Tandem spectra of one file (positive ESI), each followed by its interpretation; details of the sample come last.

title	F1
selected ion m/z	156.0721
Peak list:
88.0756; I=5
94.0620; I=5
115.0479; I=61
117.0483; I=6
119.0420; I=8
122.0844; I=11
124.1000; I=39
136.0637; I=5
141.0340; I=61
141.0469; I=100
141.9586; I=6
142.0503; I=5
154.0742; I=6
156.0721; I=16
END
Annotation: Losses from the precursor: H2S to 122.0844.

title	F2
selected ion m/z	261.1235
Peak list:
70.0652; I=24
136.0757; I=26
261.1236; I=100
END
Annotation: Likely cyclo(tyrosyl-prolyl), O=C1NC(Cc2ccc(O)cc2)C(=O)N2CCCC12 or a close isomer (C14H16N2O3, [M+H]+). Likely class: Carboxylic acids and derivatives. Estimated probability 0.80.
Ranked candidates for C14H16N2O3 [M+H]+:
80% cyclo(tyrosyl-prolyl), O=C1NC(Cc2ccc(O)cc2)C(=O)N2CCCC12
20% something else
Assigned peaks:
m/z 70.0652 C4H8N+
m/z 136.0757 C8H10NO+
m/z 261.1236 C14H17N2O3+ (precursor)

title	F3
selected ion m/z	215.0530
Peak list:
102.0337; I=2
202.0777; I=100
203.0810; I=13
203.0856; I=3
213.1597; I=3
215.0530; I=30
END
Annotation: The ion is C12H8NO3+. The selected precursor is its M+1 isotope peak.

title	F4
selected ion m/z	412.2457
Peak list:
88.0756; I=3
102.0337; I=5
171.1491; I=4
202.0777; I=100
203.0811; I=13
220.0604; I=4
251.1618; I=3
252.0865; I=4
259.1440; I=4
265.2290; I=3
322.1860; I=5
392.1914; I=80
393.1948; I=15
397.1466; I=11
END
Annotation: The ion is C18H39NO7P+. A better scan would help confirm this. Much of the strong signal is not assigned to this ion.

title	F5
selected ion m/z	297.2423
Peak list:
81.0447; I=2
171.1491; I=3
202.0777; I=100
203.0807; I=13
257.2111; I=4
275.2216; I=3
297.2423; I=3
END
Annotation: Best ion formula, uncertain: C18H33O3+. The call may need more than this one scan. Much of the strong signal is not assigned to this ion.

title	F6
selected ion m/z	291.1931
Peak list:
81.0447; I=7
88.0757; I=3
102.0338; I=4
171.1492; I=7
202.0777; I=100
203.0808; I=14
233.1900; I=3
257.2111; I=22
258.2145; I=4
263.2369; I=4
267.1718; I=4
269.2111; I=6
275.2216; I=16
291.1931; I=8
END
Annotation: Fragments with one fitting formula: 171.1492 C9H19N2O+, 81.0447 C4H5N2+.

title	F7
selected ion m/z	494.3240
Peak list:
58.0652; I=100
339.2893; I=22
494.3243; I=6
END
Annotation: Ion C24H49NO7P+, likely [M+H]+ of C24H48NO7P; structure open. Likely class: Glycerophospholipids. Estimated probability 0.98.
Ranked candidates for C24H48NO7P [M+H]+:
19% CCCCCCCCC=CCCCCCCCC(=O)OCC(O)COP(=O)(O)OCCNC (in silico)
81% something else
Assigned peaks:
m/z 58.0652 C3H8N+
m/z 339.2893 C21H39O3+
m/z 494.3243 C24H49NO7P+ (precursor)

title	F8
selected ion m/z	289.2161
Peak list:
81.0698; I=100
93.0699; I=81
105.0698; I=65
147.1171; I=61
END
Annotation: Ion C19H29O2+, likely [M+H]+ of C19H28O2; structure open. Estimated probability 0.77.
Ranked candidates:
38% boldenone-m, CC12C=CC(=O)CC1CCC1C2CCC2(C)C(O)CCC12 as [M+H]+
7% Dehydroepiandrosterone, CC12CCC3C(CC=C4CC(O)CCC43C)C1CCC2=O as [M+H]+
3% Androstenetriol, CC12CCC(O)CC1=CCC1C2CCC2(C)C(O)C(O)CC12 as [M+H-H2O]+
52% something else
Assigned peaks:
m/z 81.0698 C6H9+
m/z 93.0699 C7H9+
m/z 105.0698 C8H9+
m/z 147.1171 C11H15+

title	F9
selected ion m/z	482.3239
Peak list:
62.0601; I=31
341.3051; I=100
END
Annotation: Probably LPE 18:0, C23H48NO7P, as [M+H]+. Estimated probability 0.72.
Assigned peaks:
m/z 62.0601 C2H8NO+
m/z 341.3051 C21H41O3+

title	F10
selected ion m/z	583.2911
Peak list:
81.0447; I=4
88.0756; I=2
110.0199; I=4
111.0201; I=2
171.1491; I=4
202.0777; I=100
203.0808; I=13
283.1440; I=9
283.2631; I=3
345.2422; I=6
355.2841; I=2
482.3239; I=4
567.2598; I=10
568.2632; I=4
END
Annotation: Ion C34H39N4O5+, likely [M+H]+ of C34H38N4O5; structure open. Likely class: Tetrapyrroles and derivatives. A better scan would help confirm this. Estimated probability 0.79.
Assigned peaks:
m/z 81.0447 C4H5N2+
m/z 202.0777 C16H10+•
m/z 283.1440 C17H19N2O2+
m/z 345.2422 C22H33O3+
m/z 567.2598 C33H35N4O5+ (loss of CH4)

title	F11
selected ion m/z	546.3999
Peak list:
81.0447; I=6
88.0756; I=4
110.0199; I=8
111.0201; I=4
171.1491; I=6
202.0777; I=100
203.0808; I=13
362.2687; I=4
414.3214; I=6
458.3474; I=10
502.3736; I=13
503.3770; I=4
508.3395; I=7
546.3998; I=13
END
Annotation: Ion C29H56NO8+, likely [M+NH4]+ of C29H52O8; structure open. A better scan would help confirm this. Estimated probability 0.92.
Ranked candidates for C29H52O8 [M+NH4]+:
48% CCCCCCCCCc1ccc(OCCOCCOCCOCCOCCOCCOCCO)cc1
52% something else
Assigned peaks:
m/z 202.0777 C16H10+•
m/z 414.3214 C23H44NO5+
m/z 458.3474 C25H48NO6+ (loss of C4H8O2)
m/z 502.3736 C27H52NO7+ (loss of C2H4O)
m/z 546.3998 C29H56NO8+ (precursor)

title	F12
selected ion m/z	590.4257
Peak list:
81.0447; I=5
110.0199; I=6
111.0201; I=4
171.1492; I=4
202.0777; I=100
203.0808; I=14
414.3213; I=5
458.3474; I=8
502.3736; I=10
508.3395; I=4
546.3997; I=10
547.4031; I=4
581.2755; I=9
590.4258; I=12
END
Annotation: Ion C31H60NO9+, likely [M+NH4]+ of C31H56O9; structure open. A better scan would help confirm this. Estimated probability 0.77.
Ranked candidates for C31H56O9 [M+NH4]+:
34% CCCCCCCCCc1ccc(OCCOCCOCCOCCOCCOCCOCCOCCO)cc1
66% something else
Assigned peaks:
m/z 202.0777 C16H10+•
m/z 414.3213 C23H44NO5+
m/z 458.3474 C25H48NO6+
m/z 502.3736 C27H52NO7+ (loss of C4H8O2)
m/z 546.3997 C29H56NO8+ (loss of C2H4O)
m/z 590.4258 C31H60NO9+ (precursor)

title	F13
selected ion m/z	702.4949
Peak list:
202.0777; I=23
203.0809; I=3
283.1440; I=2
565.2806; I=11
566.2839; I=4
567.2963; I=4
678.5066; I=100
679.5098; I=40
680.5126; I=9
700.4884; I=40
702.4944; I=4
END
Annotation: The ion is C36H72NNaO8P+. The selected precursor is its M+2 isotope peak.

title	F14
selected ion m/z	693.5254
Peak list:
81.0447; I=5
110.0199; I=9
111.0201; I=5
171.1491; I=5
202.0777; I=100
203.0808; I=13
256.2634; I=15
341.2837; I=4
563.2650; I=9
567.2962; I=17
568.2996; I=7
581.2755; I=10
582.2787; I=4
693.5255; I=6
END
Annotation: Tentatively the lipid PE 32:0 (C37H74NO8P, [M+H]+). The selected precursor is its M+1 isotope peak. Estimated probability 0.56.

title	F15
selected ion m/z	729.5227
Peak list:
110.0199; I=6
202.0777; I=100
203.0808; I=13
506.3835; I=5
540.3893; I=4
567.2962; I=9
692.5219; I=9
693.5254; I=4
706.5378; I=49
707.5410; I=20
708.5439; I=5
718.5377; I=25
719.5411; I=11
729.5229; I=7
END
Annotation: The ion is C38H76NNaO8P+. The selected precursor is its M+1 isotope peak.
